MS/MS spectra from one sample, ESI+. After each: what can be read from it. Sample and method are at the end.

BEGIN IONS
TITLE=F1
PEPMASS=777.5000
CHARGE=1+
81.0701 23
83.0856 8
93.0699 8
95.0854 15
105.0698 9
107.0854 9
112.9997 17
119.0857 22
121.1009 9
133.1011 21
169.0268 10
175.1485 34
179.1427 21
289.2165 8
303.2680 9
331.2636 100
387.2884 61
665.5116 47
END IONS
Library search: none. No confident formula. Low-mass fragments fit 133.1011 C10H13+, 119.0857 C9H11+, 107.0854 C8H11+, 95.0854 C7H11+, 81.0701 C6H9+. Elutes at 366 s.

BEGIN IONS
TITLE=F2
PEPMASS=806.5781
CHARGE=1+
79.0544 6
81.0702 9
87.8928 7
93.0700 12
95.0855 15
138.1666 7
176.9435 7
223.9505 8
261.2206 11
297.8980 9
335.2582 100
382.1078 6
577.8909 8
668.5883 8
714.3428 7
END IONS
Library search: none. No confident formula. Low-mass fragments fit 95.0855 C7H11+, 93.0700 C7H9+, 81.0702 C6H9+, 79.0544 C6H7+. Elutes at 369 s.

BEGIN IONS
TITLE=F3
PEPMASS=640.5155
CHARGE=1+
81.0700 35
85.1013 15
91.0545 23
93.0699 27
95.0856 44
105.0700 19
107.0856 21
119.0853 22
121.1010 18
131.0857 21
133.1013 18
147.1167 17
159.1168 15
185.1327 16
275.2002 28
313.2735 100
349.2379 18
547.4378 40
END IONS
C37H70NO7+; most likely C37H66O7 as [M+NH4]+. No structure assigned. Elutes at 369 s.

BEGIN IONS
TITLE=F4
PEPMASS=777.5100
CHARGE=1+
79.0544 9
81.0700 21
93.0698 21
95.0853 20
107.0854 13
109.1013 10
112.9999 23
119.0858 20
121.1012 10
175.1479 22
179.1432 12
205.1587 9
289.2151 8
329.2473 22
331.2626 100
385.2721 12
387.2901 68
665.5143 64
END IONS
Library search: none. No confident formula. Low-mass fragments fit 119.0858 C9H11+, 107.0854 C8H11+, 95.0853 C7H11+, 93.0698 C7H9+, 81.0700 C6H9+. Elutes at 369 s.

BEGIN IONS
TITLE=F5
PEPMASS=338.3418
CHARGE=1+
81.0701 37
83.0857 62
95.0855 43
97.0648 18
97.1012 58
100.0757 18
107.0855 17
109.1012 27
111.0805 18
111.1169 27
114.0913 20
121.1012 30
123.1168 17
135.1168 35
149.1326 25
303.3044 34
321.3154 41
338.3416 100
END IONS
C22H44NO+; most likely C22H43NO as [M+H]+. No structure assigned. Class: Fatty Acyls. Elutes at 370 s.

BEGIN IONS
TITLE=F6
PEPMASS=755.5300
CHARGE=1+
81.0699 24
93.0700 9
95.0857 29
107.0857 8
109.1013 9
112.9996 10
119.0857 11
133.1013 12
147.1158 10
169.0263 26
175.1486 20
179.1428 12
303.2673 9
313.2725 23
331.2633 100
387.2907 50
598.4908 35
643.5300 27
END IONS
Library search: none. No confident formula. Low-mass fragments fit 133.1013 C10H13+, 119.0857 C9H11+, 95.0857 C7H11+, 93.0700 C7H9+, 81.0699 C6H9+. Elutes at 374 s.

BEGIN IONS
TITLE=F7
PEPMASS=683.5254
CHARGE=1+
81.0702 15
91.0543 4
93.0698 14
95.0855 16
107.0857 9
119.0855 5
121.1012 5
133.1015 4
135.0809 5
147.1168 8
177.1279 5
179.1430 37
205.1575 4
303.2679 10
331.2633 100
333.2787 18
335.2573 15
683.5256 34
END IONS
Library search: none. Ranked ion formulas (unconfirmed): C43H71O6+ (97% of fragment height). Top candidate: [M+H]+ of C43H70O6. Under C43H71O6+: peaks explained: 331.2633 C22H35O2+, 179.1430 C12H19O+. Elutes at 377 s.

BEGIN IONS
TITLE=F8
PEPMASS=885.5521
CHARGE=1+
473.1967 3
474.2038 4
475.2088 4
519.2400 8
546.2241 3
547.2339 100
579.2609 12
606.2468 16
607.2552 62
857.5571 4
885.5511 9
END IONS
[M+H]+ of C55H72N4O6; a weak lead is Pheophytin-b, C=Cc1c(C)c2cc3nc(c4c5[nH]c(cc6nc(cc1[nH]2)C(C=O)=C6CC)c(C)c5C(=O)C4C(=O)OC)C(CCC(=O)OCC=C(C)CCCC(C)CCCC(C)CCCC(C)C)C3C or something close to it. Class: Tetrapyrroles and derivatives. Elutes at 381 s.
Structure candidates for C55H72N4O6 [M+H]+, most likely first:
Pheophytin-b, C=Cc1c(C)c2cc3nc(c4c5[nH]c(cc6nc(cc1[nH]2)C(C=O)=C6CC)c(C)c5C(=O)C4C(=O)OC)C(CCC(=O)OCC=C(C)CCCC(C)CCCC(C)CCCC(C)C)C3C (0.66)
other (0.34)

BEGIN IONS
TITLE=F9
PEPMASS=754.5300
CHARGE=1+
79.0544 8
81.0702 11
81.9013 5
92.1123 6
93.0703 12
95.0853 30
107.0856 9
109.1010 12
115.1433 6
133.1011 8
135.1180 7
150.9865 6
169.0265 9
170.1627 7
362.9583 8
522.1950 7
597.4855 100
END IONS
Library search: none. No confident formula. Low-mass fragments fit 109.1010 C8H13+, 107.0856 C8H11+, 95.0853 C7H11+, 93.0703 C7H9+, 81.0702 C6H9+. Elutes at 383 s.

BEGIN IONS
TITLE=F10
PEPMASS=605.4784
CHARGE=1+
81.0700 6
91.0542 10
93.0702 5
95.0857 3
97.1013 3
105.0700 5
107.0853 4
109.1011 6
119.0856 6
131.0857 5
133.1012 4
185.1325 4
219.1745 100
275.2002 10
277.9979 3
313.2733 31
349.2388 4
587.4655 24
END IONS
Best ion formula, uncertain: C37H65O6+. Elutes at 387 s.

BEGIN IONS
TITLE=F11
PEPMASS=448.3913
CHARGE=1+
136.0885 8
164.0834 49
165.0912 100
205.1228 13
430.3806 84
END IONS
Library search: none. Ranked ion formulas (unconfirmed): C27H50N3O2+ (97% of fragment height). Top candidate: [M+H]+ of C27H49N3O2. Neutral losses: H2O to 430.3806. Elutes at 388 s.

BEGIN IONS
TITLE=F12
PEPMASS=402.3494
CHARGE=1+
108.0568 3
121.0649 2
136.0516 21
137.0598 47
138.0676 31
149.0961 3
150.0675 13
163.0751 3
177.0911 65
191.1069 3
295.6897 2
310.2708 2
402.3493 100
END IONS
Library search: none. Ranked ion formulas (unconfirmed): C23H49NO2P+ (93% of fragment height). Elutes at 391 s.

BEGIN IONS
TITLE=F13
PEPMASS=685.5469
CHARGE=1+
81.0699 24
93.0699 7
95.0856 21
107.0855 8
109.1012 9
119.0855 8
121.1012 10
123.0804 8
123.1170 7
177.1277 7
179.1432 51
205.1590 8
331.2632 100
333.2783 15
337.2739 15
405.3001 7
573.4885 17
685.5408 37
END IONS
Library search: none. No confident formula. Low-mass fragments fit 123.0804 C8H11O+, 121.1012 C9H13+, 109.1012 C8H13+, 95.0856 C7H11+, 81.0699 C6H9+. Elutes at 392 s.

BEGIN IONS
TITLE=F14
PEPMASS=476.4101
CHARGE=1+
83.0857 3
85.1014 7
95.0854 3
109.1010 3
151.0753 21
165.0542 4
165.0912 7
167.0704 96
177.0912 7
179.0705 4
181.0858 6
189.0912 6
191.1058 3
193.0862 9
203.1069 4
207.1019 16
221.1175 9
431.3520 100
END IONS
Best ion formula, uncertain: C30H54NO3+. The call may need more than this one scan. Elutes at 393 s.

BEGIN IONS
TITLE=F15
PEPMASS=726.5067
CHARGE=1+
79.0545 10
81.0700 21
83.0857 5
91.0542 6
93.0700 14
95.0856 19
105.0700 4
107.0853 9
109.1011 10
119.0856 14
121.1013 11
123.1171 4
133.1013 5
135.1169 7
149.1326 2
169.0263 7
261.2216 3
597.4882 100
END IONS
[M+NH4]+ of C40H69O8P; a weak lead is CCC=CCC=CCC=CCCCCCCCC(=O)OC(COC(=O)CCCCCCCC=CCC=CCCCCC)COP(=O)(O)OC or something close to it. Class: Glycerophospholipids. Elutes at 393 s.
Structure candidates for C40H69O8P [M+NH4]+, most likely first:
CCC=CCC=CCC=CCCCCCCCC(=O)OC(COC(=O)CCCCCCCC=CCC=CCCCCC)COP(=O)(O)OC (0.66)
CCC=CCC=CCC=CCCCCCCCCCC(=O)OC(COC(=O)CCCCCCCC=CCC=CCCC)COP(=O)(O)OC (0.04)
other (0.30)

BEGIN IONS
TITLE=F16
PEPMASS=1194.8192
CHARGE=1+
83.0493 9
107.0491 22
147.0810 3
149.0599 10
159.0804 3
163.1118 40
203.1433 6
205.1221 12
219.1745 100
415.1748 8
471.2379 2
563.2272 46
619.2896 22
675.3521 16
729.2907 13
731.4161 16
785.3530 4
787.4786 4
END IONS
Likely Antioxidant 1010, CC(C)(C)c1cc(CCC(=O)OCC(COC(=O)CCc2cc(C(C)(C)C)c(O)c(C(C)(C)C)c2)(COC(=O)CCc2cc(C(C)(C)C)c(O)c(C(C)(C)C)c2)COC(=O)CCc2cc(C(C)(C)C)c(O)c(C(C)(C)C)c2)cc(C(C)(C)C)c1O (C73H108O12, [M+NH4]+). Elutes at 398 s.
Structure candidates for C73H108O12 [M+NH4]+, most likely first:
Antioxidant 1010, CC(C)(C)c1cc(CCC(=O)OCC(COC(=O)CCc2cc(C(C)(C)C)c(O)c(C(C)(C)C)c2)(COC(=O)CCc2cc(C(C)(C)C)c(O)c(C(C)(C)C)c2)COC(=O)CCc2cc(C(C)(C)C)c(O)c(C(C)(C)C)c2)cc(C(C)(C)C)c1O (0.85)
other (0.15)

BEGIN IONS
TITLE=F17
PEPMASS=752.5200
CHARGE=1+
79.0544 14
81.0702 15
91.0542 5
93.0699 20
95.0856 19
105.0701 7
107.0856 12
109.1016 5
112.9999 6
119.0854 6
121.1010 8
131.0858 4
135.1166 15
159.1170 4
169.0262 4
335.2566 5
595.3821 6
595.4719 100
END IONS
Assigned ions: 135.1166 C10H15+, 95.0856 C7H11+, 93.0699 C7H9+, 81.0702 C6H9+. [M+NH4]+ of C42H71O8P; a weak lead is CCC=CCC=CCC=CCC=CCCCCC(=O)OC(COC(=O)CCCCCCCC=CCC=CCCCCCC)COP(=O)(O)OCC or something close to it. Elutes at 403 s.

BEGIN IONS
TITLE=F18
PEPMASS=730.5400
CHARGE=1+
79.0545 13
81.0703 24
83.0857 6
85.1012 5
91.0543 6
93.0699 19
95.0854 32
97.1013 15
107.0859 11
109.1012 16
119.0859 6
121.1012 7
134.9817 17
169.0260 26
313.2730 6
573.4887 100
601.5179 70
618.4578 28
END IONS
Assigned ions: 601.5179 C39H69O4+, 573.4887 C37H65O4+, 95.0854 C7H11+. Best ion formula, uncertain: C40H77NO8P+. Elutes at 410 s.

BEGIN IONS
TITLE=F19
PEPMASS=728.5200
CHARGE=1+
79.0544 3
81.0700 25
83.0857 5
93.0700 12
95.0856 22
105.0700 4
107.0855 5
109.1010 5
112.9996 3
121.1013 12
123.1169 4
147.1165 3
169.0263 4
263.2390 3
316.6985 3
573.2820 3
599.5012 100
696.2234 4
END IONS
Fragments: 95.0856 C7H11+, 81.0700 C6H9+. Best ion formula, uncertain: C40H75NO8P+. Elutes at 411 s.

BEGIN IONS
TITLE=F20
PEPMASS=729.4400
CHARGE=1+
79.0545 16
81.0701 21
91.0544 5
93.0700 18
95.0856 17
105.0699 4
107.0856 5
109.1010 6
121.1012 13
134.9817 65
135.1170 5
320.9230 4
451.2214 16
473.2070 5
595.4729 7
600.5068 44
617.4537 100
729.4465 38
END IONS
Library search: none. No confident formula. Low-mass fragments fit 121.1012 C9H13+, 95.0856 C7H11+, 93.0700 C7H9+, 81.0701 C6H9+, 79.0545 C6H7+. Elutes at 414 s.

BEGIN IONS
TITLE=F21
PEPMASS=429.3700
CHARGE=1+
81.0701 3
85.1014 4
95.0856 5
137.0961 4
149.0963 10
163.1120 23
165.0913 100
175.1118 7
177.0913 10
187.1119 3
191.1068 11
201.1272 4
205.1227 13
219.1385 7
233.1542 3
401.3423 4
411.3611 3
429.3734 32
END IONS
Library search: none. No confident formula. Low-mass fragments fit 165.0913 C10H13O2+, 163.1120 C11H15O+, 149.0963 C10H13O+, 95.0856 C7H11+. Elutes at 416 s.

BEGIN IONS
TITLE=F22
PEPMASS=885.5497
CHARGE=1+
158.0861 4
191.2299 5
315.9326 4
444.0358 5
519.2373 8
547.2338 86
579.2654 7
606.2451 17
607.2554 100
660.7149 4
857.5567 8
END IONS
Peaks explained: 857.5567 C54H73N4O5+, 607.2554 C35H35N4O6+, 547.2338 C33H31N4O4+. [M+H]+ of C55H72N4O6; a weak lead is Pheophytin-b, C=Cc1c(C)c2cc3nc(c4c5[nH]c(cc6nc(cc1[nH]2)C(C=O)=C6CC)c(C)c5C(=O)C4C(=O)OC)C(CCC(=O)OCC=C(C)CCCC(C)CCCC(C)CCCC(C)C)C3C or something close to it. Class: Tetrapyrroles and derivatives. Elutes at 419 s.
Structure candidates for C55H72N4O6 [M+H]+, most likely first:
Pheophytin-b, C=Cc1c(C)c2cc3nc(c4c5[nH]c(cc6nc(cc1[nH]2)C(C=O)=C6CC)c(C)c5C(=O)C4C(=O)OC)C(CCC(=O)OCC=C(C)CCCC(C)CCCC(C)CCCC(C)C)C3C (0.66)
other (0.34)

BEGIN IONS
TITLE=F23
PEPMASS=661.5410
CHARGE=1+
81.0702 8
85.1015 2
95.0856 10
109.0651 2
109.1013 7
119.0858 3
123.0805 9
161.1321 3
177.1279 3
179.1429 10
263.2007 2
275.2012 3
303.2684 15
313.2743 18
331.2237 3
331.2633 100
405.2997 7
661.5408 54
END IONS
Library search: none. Ranked ion formulas (unconfirmed): C41H73O6+ (97% of fragment height). Top candidate: [M+H]+ of C41H72O6. Low-mass fragments fit 123.0805 C8H11O+, 109.1013 C8H13+, 95.0856 C7H11+, 81.0702 C6H9+. Elutes at 419 s.

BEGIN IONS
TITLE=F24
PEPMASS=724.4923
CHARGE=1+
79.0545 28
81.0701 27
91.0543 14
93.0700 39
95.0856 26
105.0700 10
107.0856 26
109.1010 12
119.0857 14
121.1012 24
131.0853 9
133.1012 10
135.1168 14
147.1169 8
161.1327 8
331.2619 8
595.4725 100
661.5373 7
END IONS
Best ion formula, uncertain: C38H72NNaO8P+. This ion alone may not settle the call. Elutes at 420 s.

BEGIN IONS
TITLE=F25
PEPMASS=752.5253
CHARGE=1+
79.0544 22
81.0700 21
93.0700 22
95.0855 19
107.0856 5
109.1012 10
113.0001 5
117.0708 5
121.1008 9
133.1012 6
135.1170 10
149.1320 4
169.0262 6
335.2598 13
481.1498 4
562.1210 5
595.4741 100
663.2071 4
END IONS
[M+NH4]+ of C42H71O8P; a weak lead is CCC=CCC=CCC=CCC=CCCCCC(=O)OC(COC(=O)CCCCCCCC=CCC=CCCCCCC)COP(=O)(O)OCC or something close to it. Elutes at 423 s.

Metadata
Organism or sample type: Cucumis melo
Acquired on: q-exactive
Material: stem
Time: 45 days plant
Treatment: untreated seeds (control)
Data set: Bacterized plants 2 - control and 3610
Tags: Bacillus, melon
